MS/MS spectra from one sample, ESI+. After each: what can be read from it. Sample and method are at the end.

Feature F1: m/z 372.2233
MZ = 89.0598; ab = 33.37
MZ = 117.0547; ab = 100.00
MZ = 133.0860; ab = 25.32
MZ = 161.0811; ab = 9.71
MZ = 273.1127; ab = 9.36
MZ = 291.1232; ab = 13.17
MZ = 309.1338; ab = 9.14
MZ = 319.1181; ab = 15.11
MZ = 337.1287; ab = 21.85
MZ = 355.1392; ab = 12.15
Tentatively COC(=O)COCCOCCOCCOCCOCCOCCO or a related isomer (C15H30O9, [M+NH4]+). Likely class: Carboxylic acids and derivatives. RT = 250 s.
Ranked candidates for C15H30O9 [M+NH4]+: COC(=O)COCCOCCOCCOCCOCCOCCO (0.17); O=C(O)CCOCCOCCOCCOCCOCCOCCO (0.04); not listed (0.79)
Peak formulas, by exact mass: m/z 161.0811 C7H13O4+; m/z 133.0860 C6H13O3+; m/z 117.0547 C5H9O3+; m/z 89.0598 C4H9O2+

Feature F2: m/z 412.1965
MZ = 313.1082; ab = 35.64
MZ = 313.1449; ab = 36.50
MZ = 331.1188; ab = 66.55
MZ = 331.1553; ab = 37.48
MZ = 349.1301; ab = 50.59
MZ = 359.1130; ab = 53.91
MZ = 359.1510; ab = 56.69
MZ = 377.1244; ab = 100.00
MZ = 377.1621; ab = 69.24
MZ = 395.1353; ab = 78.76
Likely formula C20H26O8 ([M+NH4]+, ion C20H30NO8+). RT = 251 s

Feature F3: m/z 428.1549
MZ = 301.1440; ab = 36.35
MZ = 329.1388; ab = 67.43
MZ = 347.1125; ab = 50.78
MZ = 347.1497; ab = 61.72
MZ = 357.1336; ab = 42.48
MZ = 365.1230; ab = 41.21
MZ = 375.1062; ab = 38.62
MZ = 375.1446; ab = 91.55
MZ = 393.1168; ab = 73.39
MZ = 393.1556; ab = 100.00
Likely formula C19H22O10 ([M+NH4]+, ion C19H26NO10+). RT = 256 s.
Peak formulas, by exact mass: m/z 365.1230 C18H21O8+ (loss of CH5NO2); m/z 347.1125 C18H19O7+ (loss of CH7NO3); m/z 301.1440 C18H21O4+ (loss of CH5NO6)

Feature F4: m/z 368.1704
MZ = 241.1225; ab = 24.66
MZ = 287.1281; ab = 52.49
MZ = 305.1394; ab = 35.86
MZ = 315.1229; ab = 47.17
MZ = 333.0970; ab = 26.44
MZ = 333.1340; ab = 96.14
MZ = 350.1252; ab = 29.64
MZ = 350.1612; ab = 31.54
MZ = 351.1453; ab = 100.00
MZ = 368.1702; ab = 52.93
The ion is C18H26NO7+. RT = 256 s.
Peak formulas, by exact mass: m/z 368.1702 C18H26NO7+ (precursor); m/z 350.1612 C18H24NO6+ (loss of H2O); m/z 333.1340 C18H21O6+ (loss of H2O + NH3); m/z 315.1229 C18H19O5+ (loss of 2 H2O + NH3); m/z 305.1394 C17H21O5+ (loss of CH5NO2); m/z 287.1281 C17H19O4+ (loss of CH7NO3); m/z 241.1225 C16H17O2+ (loss of C2H9NO5)

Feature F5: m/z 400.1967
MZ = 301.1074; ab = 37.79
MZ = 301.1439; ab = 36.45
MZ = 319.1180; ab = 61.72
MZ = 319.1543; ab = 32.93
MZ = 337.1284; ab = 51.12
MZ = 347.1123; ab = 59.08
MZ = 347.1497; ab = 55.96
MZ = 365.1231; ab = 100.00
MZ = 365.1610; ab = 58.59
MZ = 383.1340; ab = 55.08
Likely formula C19H26O8 ([M+NH4]+, ion C19H30NO8+). RT = 261 s.
Peak formulas, by exact mass: m/z 365.1610 C19H25O7+ (loss of H2O + NH3); m/z 347.1497 C19H23O6+ (loss of 2 H2O + NH3); m/z 337.1284 C17H21O7+ (loss of C2H9NO); m/z 319.1543 C18H23O5+ (loss of CH7NO3); m/z 319.1180 C17H19O6+ (loss of C2H11NO2); m/z 301.1439 C18H21O4+ (loss of CH9NO4); m/z 301.1074 C17H17O5+ (loss of C2H13NO3)

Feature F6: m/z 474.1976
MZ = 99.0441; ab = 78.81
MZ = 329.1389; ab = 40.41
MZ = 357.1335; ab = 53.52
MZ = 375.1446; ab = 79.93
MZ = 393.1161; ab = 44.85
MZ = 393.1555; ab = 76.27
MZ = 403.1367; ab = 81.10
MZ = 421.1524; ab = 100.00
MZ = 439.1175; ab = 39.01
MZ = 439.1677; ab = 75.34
Likely formula C21H28O11 ([M+NH4]+, ion C21H32NO11+). RT = 261 s.
Peak formulas, by exact mass: m/z 393.1555 C20H25O8+ (loss of CH7NO3); m/z 375.1446 C20H23O7+ (loss of CH9NO4); m/z 357.1335 C20H21O6+ (loss of CH11NO5); m/z 329.1389 C19H21O5+ (loss of C2H11NO6); m/z 99.0441 C5H7O2+

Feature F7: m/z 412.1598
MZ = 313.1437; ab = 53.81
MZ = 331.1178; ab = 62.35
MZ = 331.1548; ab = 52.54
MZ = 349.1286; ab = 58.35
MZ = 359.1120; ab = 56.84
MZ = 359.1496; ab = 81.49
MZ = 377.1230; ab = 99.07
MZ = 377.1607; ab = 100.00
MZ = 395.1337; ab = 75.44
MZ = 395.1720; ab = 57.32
Likely formula C19H22O9 ([M+NH4]+, ion C19H26NO9+). RT = 262 s.
Peak formulas, by exact mass: m/z 395.1337 C19H23O9+ (loss of NH3); m/z 377.1230 C19H21O8+ (loss of H2O + NH3); m/z 359.1120 C19H19O7+ (loss of 2 H2O + NH3); m/z 349.1286 C18H21O7+ (loss of CH5NO2); m/z 331.1178 C18H19O6+ (loss of CH7NO3)

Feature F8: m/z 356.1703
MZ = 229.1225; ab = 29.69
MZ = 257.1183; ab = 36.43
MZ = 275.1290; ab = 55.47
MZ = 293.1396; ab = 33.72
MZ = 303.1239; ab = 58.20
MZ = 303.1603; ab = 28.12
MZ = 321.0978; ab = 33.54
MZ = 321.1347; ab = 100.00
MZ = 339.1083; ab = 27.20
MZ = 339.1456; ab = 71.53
Likely formula C17H22O7 ([M+NH4]+, ion C17H26NO7+). RT = 266 s.
Peak formulas, by exact mass: m/z 303.1239 C17H19O5+ (loss of 2 H2O + NH3); m/z 275.1290 C16H19O4+ (loss of CH7NO3); m/z 257.1183 C16H17O3+ (loss of CH9NO4); m/z 229.1225 C15H17O2+ (loss of C2H9NO5)

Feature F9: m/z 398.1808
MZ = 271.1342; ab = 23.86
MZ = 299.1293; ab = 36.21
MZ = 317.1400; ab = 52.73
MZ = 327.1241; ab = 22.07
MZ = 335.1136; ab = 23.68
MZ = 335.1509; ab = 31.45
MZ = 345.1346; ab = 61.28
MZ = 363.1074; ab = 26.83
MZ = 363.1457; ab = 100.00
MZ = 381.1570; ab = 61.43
Likely formula C19H24O8 ([M+NH4]+, ion C19H28NO8+). RT = 267 s

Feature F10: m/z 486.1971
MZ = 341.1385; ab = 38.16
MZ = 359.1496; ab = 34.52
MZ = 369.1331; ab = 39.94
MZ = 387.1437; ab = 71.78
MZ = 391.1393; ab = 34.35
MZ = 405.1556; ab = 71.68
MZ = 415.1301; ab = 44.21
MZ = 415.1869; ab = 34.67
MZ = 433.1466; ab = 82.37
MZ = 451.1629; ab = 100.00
The ion is C22H32NO11+. RT = 273 s.
Peak formulas, by exact mass: m/z 405.1556 C21H25O8+ (loss of CH7NO3); m/z 391.1393 C20H23O8+ (loss of C2H9NO3); m/z 387.1437 C21H23O7+ (loss of CH9NO4); m/z 369.1331 C21H21O6+ (loss of CH11NO5); m/z 359.1496 C20H23O6+ (loss of C2H9NO5); m/z 341.1385 C20H21O5+ (loss of C2H11NO6)

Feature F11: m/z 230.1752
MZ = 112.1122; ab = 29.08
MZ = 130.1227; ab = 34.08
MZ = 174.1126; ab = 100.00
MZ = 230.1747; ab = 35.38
Likely Icaridin, CCC(C)OC(=O)N1CCCCC1CCO (C12H23NO3, [M+H]+). Likely class: Piperidines. RT = 276 s.
Ranked candidates for C12H23NO3 [M+H]+: Icaridin, CCC(C)OC(=O)N1CCCCC1CCO (0.81); not listed (0.19)
Peak formulas, by exact mass: m/z 230.1747 C12H24NO3+ (precursor); m/z 174.1126 C8H16NO3+ from *OC(=O)N1CCCCC1CCO; m/z 130.1227 C7H16NO+ from *N1CCCCC1CCO; m/z 112.1122 C7H14N+ (loss of C5H10O3)

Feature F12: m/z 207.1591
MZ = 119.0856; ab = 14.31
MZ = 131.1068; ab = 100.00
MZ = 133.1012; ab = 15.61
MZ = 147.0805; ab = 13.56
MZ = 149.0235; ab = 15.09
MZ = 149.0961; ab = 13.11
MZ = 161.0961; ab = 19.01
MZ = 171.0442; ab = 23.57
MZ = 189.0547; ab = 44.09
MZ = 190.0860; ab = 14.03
Likely formula C10H22O4 ([M+H]+, ion C10H23O4+). RT = 279 s

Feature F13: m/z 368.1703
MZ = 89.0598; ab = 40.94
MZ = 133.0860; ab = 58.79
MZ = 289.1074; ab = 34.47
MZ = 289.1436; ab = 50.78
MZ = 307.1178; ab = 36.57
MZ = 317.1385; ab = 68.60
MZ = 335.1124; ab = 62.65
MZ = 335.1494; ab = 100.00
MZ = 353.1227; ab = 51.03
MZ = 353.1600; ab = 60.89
Best ion formula, uncertain: C18H26NO7+. RT = 283 s.
Peak formulas, by exact mass: m/z 307.1178 C16H19O6+ (loss of C2H7NO); m/z 289.1436 C17H21O4+ (loss of CH5NO3); m/z 289.1074 C16H17O5+ (loss of C2H9NO2); m/z 133.0860 C6H13O3+; m/z 89.0598 C4H9O2+

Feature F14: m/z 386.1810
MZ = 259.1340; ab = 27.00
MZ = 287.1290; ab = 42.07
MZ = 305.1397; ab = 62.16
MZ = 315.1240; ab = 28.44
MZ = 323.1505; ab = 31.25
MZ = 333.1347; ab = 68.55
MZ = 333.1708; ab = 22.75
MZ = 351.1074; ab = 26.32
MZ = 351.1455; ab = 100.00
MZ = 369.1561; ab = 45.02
Likely formula C18H24O8 ([M+NH4]+, ion C18H28NO8+). RT = 284 s

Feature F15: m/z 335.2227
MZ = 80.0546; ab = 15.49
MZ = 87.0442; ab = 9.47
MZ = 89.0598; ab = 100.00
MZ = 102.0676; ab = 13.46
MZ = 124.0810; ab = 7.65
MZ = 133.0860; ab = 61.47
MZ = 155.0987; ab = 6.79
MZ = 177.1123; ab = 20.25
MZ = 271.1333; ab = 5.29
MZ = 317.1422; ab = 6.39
Likely formula C20H30O4 ([M+H]+, ion C20H31O4+). RT = 288 s.
Ranked candidates for C20H30O4 [M+H]+: Prostaglandin J2, CCCCCC(O)C=CC1C(=O)C=CC1CC=CCCCC(=O)O (0.10); not listed (0.90)
Peak formulas, by exact mass: m/z 87.0442 C4H7O2+

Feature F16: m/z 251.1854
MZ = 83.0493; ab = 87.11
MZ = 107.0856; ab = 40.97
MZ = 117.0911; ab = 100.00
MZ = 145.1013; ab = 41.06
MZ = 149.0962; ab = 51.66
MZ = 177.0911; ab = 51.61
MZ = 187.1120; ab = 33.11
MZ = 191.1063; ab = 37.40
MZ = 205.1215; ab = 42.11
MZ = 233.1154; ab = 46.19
Formula candidates: C12H27O5+ (score 0.14, explains 48%). By mass alone: 117.0911 C6H13O2+. RT = 289 s

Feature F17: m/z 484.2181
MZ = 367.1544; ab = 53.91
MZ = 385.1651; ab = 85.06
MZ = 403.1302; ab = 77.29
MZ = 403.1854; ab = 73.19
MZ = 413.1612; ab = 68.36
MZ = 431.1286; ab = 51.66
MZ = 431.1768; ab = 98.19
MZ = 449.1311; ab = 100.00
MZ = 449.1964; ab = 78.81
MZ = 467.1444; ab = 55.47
Likely formula C23H30O10 ([M+NH4]+, ion C23H34NO10+). RT = 292 s

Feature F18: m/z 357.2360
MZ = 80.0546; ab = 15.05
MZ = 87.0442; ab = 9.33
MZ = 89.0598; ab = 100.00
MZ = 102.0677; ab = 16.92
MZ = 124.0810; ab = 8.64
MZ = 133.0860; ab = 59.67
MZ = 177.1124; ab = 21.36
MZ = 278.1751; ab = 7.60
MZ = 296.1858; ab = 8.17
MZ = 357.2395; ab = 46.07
By mass alone: 133.0860 C6H13O3+, 89.0598 C4H9O2+, 87.0442 C4H7O2+. Possible markers: 133.0860 (polyethylene glycol unit), 89.0598 (polyethylene glycol unit). RT = 292 s

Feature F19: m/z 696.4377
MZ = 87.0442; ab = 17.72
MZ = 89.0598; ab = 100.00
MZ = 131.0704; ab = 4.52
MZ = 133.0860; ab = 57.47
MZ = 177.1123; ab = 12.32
Likely HO-PEG15-OH, OCCOCCOCCOCCOCCOCCOCCOCCOCCOCCOCCOCCOCCOCCOCCO (C30H62O16, [M+NH4]+). Likely class: Organooxygen compounds. RT = 293 s.
Ranked candidates for C30H62O16 [M+NH4]+: HO-PEG15-OH, OCCOCCOCCOCCOCCOCCOCCOCCOCCOCCOCCOCCOCCOCCOCCO (0.89); not listed (0.11)
Peak formulas, by exact mass: m/z 177.1123 C8H17O4+ from *CCOCCOCCOCCO; m/z 133.0860 C6H13O3+ from *CCOCCOCCO; m/z 131.0704 C6H11O3+; m/z 89.0598 C4H9O2+ from *CCOCCO; m/z 87.0442 C4H7O2+

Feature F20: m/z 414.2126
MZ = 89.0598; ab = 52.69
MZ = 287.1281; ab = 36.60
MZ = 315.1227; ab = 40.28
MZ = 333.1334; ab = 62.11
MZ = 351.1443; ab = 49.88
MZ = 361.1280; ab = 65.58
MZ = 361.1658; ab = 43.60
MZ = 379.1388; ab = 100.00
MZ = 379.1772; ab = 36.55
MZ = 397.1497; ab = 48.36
Likely formula C20H28O8 ([M+NH4]+, ion C20H32NO8+). RT = 295 s.
Peak formulas, by exact mass: m/z 361.1658 C20H25O6+ (loss of 2 H2O + NH3); m/z 351.1443 C18H23O7+ (loss of C2H9NO); m/z 333.1334 C18H21O6+ (loss of C2H11NO2); m/z 315.1227 C18H19O5+ (loss of C2H13NO3); m/z 287.1281 C17H19O4+ (loss of C3H13NO4); m/z 89.0598 C4H9O2+

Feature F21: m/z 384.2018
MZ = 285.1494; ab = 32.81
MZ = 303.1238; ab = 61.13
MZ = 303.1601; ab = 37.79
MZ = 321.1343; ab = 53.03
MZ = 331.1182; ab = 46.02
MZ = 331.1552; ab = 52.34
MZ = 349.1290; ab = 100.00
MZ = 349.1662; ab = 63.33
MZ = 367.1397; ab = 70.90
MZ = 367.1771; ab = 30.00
Likely formula C19H26O7 ([M+NH4]+, ion C19H30NO7+). RT = 298 s.
Peak formulas, by exact mass: m/z 331.1552 C19H23O5+ (loss of 2 H2O + NH3); m/z 321.1343 C17H21O6+ (loss of C2H9NO); m/z 303.1601 C18H23O4+ (loss of CH7NO3); m/z 303.1238 C17H19O5+ (loss of C2H11NO2); m/z 285.1494 C18H21O3+ (loss of CH9NO4)

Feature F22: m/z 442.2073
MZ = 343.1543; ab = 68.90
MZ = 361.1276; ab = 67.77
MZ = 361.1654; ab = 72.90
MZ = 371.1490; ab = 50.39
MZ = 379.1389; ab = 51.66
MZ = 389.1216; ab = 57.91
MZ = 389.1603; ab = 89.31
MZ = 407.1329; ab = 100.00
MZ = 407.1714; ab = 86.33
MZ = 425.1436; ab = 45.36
Likely formula C21H28O9 ([M+NH4]+, ion C21H32NO9+). RT = 299 s.
Peak formulas, by exact mass: m/z 407.1714 C21H27O8+ (loss of H2O + NH3); m/z 389.1603 C21H25O7+ (loss of 2 H2O + NH3); m/z 379.1389 C19H23O8+ (loss of C2H9NO); m/z 371.1490 C21H23O6+ (loss of H9NO3); m/z 361.1654 C20H25O6+ (loss of CH7NO3); m/z 361.1276 C19H21O7+ (loss of C2H11NO2); m/z 343.1543 C20H23O5+ (loss of CH9NO4)

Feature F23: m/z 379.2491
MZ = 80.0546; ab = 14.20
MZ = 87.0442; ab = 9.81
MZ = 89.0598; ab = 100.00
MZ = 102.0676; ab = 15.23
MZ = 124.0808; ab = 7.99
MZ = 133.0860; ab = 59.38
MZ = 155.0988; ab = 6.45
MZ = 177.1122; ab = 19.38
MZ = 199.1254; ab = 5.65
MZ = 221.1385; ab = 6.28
Best ion formula, uncertain: C22H35O5+. RT = 300 s.
Peak formulas, by exact mass: m/z 87.0442 C4H7O2+

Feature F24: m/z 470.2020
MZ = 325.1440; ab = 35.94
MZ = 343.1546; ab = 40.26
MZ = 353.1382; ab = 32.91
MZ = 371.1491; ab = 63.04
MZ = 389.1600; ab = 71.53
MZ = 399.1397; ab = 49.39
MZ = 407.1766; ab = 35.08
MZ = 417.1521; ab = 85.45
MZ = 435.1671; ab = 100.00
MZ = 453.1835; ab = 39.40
Likely formula C22H28O10 ([M+NH4]+, ion C22H32NO10+). RT = 301 s.
Peak formulas, by exact mass: m/z 389.1600 C21H25O7+ (loss of CH7NO3); m/z 371.1491 C21H23O6+ (loss of CH9NO4); m/z 353.1382 C21H21O5+ (loss of CH11NO5); m/z 343.1546 C20H23O5+ (loss of C2H9NO5); m/z 325.1440 C20H21O4+ (loss of C2H11NO6)

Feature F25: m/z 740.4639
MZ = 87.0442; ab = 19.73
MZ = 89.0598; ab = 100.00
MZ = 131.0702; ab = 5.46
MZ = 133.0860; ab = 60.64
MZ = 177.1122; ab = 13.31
Likely HO-PEG16-OH, OCCOCCOCCOCCOCCOCCOCCOCCOCCOCCOCCOCCOCCOCCOCCOCCO (C32H66O17, [M+NH4]+). Likely class: Organooxygen compounds. RT = 303 s.
Ranked candidates for C32H66O17 [M+NH4]+: HO-PEG16-OH, OCCOCCOCCOCCOCCOCCOCCOCCOCCOCCOCCOCCOCCOCCOCCOCCO (0.84); not listed (0.16)
Peak formulas, by exact mass: m/z 177.1122 C8H17O4+ from *CCOCCOCCOCCO; m/z 133.0860 C6H13O3+ from *CCOCCOCCO; m/z 131.0702 C6H11O3+; m/z 89.0598 C4H9O2+ from *CCOCCO; m/z 87.0442 C4H7O2+

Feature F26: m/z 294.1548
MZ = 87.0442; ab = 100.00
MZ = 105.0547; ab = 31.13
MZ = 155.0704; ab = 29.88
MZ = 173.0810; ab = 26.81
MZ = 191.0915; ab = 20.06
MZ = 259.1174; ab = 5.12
[M+NH4]+ of C12H20O7; best candidate, uncertain: 3R-[3R-(3R-Hydroxybutyryloxy)-butyryloxy)buteric acid, CC(O)CC(=O)OC(C)CC(=O)OC(C)CC(=O)O. Likely class: Carboxylic acids and derivatives. RT = 305 s.
Ranked candidates for C12H20O7 [M+NH4]+: 3R-[3R-(3R-Hydroxybutyryloxy)-butyryloxy)buteric acid, CC(O)CC(=O)OC(C)CC(=O)OC(C)CC(=O)O (0.70); not listed (0.30)
Peak formulas, by exact mass: m/z 259.1174 C12H19O6+ (loss of H2O + NH3); m/z 191.0915 C8H15O5+ (loss of C4H9NO2); m/z 173.0810 C8H13O4+ (loss of C4H11NO3); m/z 155.0704 C8H11O3+ (loss of C4H13NO4); m/z 105.0547 C4H9O3+ (loss of C8H15NO4); m/z 87.0442 C4H7O2+

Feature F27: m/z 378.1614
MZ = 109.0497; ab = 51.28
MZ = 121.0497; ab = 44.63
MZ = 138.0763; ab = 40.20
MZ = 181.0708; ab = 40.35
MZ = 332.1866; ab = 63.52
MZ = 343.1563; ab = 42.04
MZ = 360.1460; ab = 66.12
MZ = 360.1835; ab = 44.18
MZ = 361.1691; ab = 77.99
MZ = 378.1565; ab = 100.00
By mass alone: 121.0497 C4H9O4+, 109.0497 C3H9O4+. RT = 307 s

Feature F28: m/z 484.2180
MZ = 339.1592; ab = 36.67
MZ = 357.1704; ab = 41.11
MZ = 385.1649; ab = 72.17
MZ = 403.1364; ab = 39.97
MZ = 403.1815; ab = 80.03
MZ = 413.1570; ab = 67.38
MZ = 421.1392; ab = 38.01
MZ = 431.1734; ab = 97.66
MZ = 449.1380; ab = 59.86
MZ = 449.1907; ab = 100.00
Likely formula C23H30O10 ([M+NH4]+, ion C23H34NO10+). A better scan would help confirm this. RT = 312 s.
Peak formulas, by exact mass: m/z 385.1649 C22H25O6+ (loss of CH9NO4); m/z 357.1704 C21H25O5+ (loss of C2H9NO5); m/z 339.1592 C21H23O4+ (loss of C2H11NO6)

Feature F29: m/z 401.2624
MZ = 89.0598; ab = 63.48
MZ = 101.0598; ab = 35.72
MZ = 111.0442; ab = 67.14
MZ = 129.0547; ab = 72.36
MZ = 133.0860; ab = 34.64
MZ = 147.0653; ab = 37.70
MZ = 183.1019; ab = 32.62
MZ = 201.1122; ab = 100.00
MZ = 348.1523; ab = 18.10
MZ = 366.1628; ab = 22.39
By mass alone: 147.0653 C6H11O4+, 133.0860 C6H13O3+, 129.0547 C6H9O3+, 111.0442 C6H7O2+, 101.0598 C5H9O2+, 89.0598 C4H9O2+. Possible markers: 133.0860 (polyethylene glycol unit), 89.0598 (polyethylene glycol unit). RT = 313 s

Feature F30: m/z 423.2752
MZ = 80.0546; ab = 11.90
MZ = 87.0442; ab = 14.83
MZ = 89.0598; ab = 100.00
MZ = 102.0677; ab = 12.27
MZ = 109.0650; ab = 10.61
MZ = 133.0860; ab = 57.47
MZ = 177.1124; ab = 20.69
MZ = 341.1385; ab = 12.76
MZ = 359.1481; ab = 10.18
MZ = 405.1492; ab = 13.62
Formula candidates: C24H39O6+ (score 0.15, explains 62%). By mass alone: 133.0860 C6H13O3+, 109.0650 C7H9O+, 89.0598 C4H9O2+, 87.0442 C4H7O2+. Possible markers: 133.0860 (polyethylene glycol unit), 89.0598 (polyethylene glycol unit). RT = 319 s

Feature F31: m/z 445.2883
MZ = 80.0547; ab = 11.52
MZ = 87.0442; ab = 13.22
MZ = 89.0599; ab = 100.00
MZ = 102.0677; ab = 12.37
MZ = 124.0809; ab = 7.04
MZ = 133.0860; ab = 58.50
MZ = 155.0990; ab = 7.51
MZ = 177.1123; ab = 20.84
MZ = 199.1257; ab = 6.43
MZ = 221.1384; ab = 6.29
By mass alone: 133.0860 C6H13O3+, 89.0599 C4H9O2+, 87.0442 C4H7O2+. Possible markers: 133.0860 (polyethylene glycol unit), 89.0599 (polyethylene glycol unit). RT = 319 s

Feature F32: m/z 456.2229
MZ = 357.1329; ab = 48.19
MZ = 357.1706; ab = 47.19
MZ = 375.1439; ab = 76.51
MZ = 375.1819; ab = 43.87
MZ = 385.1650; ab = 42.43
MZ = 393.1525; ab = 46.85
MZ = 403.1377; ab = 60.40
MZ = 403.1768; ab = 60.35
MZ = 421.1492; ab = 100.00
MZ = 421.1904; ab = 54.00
Likely formula C22H30O9 ([M+NH4]+, ion C22H34NO9+). RT = 320 s.
Peak formulas, by exact mass: m/z 403.1768 C22H27O7+ (loss of 2 H2O + NH3); m/z 385.1650 C22H25O6+ (loss of H9NO3); m/z 375.1439 C20H23O7+ (loss of C2H11NO2); m/z 357.1706 C21H25O5+ (loss of CH9NO4); m/z 357.1329 C20H21O6+ (loss of C2H13NO3)

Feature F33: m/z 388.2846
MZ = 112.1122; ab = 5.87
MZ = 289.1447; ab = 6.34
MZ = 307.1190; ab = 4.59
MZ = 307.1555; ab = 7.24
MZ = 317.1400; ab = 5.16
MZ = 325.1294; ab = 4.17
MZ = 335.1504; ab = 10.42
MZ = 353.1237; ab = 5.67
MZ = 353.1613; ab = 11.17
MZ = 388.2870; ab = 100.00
By mass alone: 112.1122 C7H14N+. RT = 321 s

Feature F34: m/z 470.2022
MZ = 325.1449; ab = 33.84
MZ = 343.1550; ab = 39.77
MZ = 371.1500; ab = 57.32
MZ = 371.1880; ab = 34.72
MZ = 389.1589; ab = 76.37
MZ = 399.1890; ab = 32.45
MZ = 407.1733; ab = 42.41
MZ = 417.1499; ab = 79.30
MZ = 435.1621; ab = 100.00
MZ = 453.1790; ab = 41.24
The ion is C22H32NO10+. RT = 322 s.
Peak formulas, by exact mass: m/z 399.1890 C19H29NO8+•; m/z 389.1589 C21H25O7+ (loss of CH7NO3); m/z 371.1500 C21H23O6+ (loss of CH9NO4); m/z 343.1550 C20H23O5+ (loss of C2H9NO5)

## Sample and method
Source given for the study: environmental samples
Mass spectrometer: Q Exactive
Study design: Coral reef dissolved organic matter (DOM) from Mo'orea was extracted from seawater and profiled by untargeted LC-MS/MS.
Setting: coral reef, Mo'orea
Material: seawater DOM (PPL extract)
Method: Q Exactive LC-MS/MS, PPL extract
Title: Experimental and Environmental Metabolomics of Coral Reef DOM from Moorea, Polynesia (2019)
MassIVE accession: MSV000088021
